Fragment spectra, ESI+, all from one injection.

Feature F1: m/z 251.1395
89.1062 8
91.0395 6 C3H7O3+
135.0443 17 C8H7O2+
136.0783 5
147.0318 5
163.0400 100 C9H7O3+ (loss of C4H12N2)
173.0261 4
192.0899 4
234.1135 12 C13H16NO3+ (loss of NH3)
251.1393 50 precursor
Result: Ion C13H19N2O3+, likely [M+H]+ of C13H18N2O3; structure open. This scan alone may not settle the call. (p = 0.79). It comes off at 1.3 min.
Chance of each structure for C13H18N2O3 [M+H]+: Caffeoyl putrescin, NCCCCNC(=O)C=Cc1ccc(O)c(O)c1, p=0.26; none of these, p=0.74

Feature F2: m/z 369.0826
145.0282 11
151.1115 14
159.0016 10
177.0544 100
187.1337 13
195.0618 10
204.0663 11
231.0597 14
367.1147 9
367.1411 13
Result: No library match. No confident formula. Low-mass fragments fit 151.1115 C10H15O+. It comes off at 1.5 min.

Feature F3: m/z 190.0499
116.0496 1
144.0441 7 C9H6NO+ (loss of CH2O2)
162.0219 1
162.0545 54 C9H8NO2+ (loss of CO)
163.0511 2
172.0257 1
172.0988 1
172.9339 2
178.9765 1
190.0504 100 precursor
Result: Likely Kynurenic acid, O=C(O)c1cc(=O)c2ccccc2[nH]1 (C10H7NO3, [M+H]+). Likely class: Quinolines and derivatives. (p = 0.77). It comes off at 1.5 min.
Chance of each structure for C10H7NO3 [M+H]+: Kynurenic acid, O=C(O)c1cc(=O)c2ccccc2[nH]1, p=0.77; 8-hydroxy-2-quinolinecarboxylic acid, O=C(O)c1ccc2cccc(O)c2n1, p=0.05; none of these, p=0.18

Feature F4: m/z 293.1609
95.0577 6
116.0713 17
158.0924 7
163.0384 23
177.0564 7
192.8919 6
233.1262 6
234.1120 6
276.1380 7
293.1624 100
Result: Tentative composition C14H21N4O3+. It comes off at 1.5 min.

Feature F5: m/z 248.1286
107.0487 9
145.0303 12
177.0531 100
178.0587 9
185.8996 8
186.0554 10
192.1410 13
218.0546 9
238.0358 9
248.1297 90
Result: The ion is C14H18NO3+. This scan alone may not settle the call. It comes off at 1.6 min.

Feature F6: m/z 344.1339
85.0282 13 C4H5O2+
119.0532 9
123.0473 7
145.0484 22
147.0442 100 C9H7O2+
163.0745 13
165.0553 91 C9H9O3+
166.0613 7
225.0881 8
344.1300 48
Result: Tentative composition C15H22NO8+. This scan alone may not settle the call. (p = 0.81). It comes off at 1.6 min.

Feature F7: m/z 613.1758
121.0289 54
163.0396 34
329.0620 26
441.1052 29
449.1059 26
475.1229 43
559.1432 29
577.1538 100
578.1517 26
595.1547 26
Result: The ion is C27H33O16+. It comes off at 1.6 min.

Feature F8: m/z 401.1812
127.0385 38 C6H7O3+
137.0607 31 C8H9O2+
145.0301 21
145.0510 14
149.0588 13
177.0551 98 C10H9O3+
193.1208 21
221.1158 43
239.1274 100 C13H19O4+
240.1267 14
Result: Ion C19H29O9+, likely [M+H]+ of C19H28O9; structure open. (p = 0.77). It comes off at 1.7 min.
Chance of each structure for C19H28O9 [M+H]+: Hexose +, CC1=CC(=O)CC(C)(C)C1(O)C=CC(=O)COC1OC(CO)C(O)C(O)C1O, p=0.15; CC(=O)C=CC12OC1(C)C(=O)C(OC1OC(CO)C(O)C(O)C1O)CC2(C)C, p=0.15; none of these, p=0.70

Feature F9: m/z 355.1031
105.0352 6
133.0290 3
135.0455 4
137.0608 4
147.0437 15 C9H7O2+
163.0388 38 C9H7O3+
178.0288 13
193.0496 100 C10H9O4+
194.0558 6
195.0538 3
Result: Ion C16H19O9+, likely [M+H]+ of C16H18O9; structure open. (p = 0.75). It comes off at 1.7 min.

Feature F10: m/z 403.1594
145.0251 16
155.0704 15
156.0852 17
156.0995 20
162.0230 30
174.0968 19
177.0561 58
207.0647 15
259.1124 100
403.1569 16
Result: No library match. No confident formula. Low-mass fragments fit 155.0704 C8H11O3+. It comes off at 1.7 min.

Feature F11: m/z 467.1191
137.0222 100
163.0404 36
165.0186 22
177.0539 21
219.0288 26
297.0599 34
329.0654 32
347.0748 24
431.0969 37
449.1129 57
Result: Tentative composition C21H23O12+. It comes off at 1.7 min.

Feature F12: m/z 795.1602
177.0548 53 C10H9O3+
178.0589 11
199.0390 11 C12H7O3+
233.0250 22
259.1129 12 C19H15O+
406.1639 34 C21H26O8+•
407.1648 7
409.0734 100 C16H18NaO11+
410.0776 15
411.1245 7 C26H19O5+
Result: [2M+Na]+ of C16H18O11; probably O-Feruloylgalactaric acid, COc1cc(C=CC(=O)OC(C(=O)O)C(O)C(O)C(O)C(=O)O)ccc1O or a near isomer. This ion alone may not settle the call. (p = 0.73). It comes off at 1.8 min.

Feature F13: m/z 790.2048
145.0276 8 C9H5O2+
177.0550 100 C10H9O3+
178.0630 4
199.0367 6
259.1107 11
387.0944 11 C19H17NO8+•
388.1111 5
406.1646 22 C24H24NO5+
407.1611 5
409.0747 19
Result: [2M+NH4]+ of C16H18O11; probably O-Feruloylgalactaric acid, COc1cc(C=CC(=O)OC(C(=O)O)C(O)C(O)C(O)C(=O)O)ccc1O or a near isomer. This ion alone may not settle the call. (p = 0.78). It comes off at 1.8 min.

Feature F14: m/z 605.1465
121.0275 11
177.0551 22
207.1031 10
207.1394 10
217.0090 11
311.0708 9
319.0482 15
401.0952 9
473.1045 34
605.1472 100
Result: Tentative composition C26H30NaO15+. This scan alone may not settle the call. It comes off at 1.9 min.

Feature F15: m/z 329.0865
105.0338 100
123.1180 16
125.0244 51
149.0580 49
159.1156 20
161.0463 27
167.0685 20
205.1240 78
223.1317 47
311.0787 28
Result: Tentative composition C14H17O9+. It comes off at 1.9 min.

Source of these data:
Organism or sample type: Citrus sinensis
Acquired on: maXis 4G
Preparation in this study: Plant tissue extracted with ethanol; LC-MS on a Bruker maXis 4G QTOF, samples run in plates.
Sample: health: Sick; hlb disease rating: 4; strain: Ruby Red; genotype: rootstock: 897 (Cleo x Flying Dragon Trifoliate); material: Leaf
Study: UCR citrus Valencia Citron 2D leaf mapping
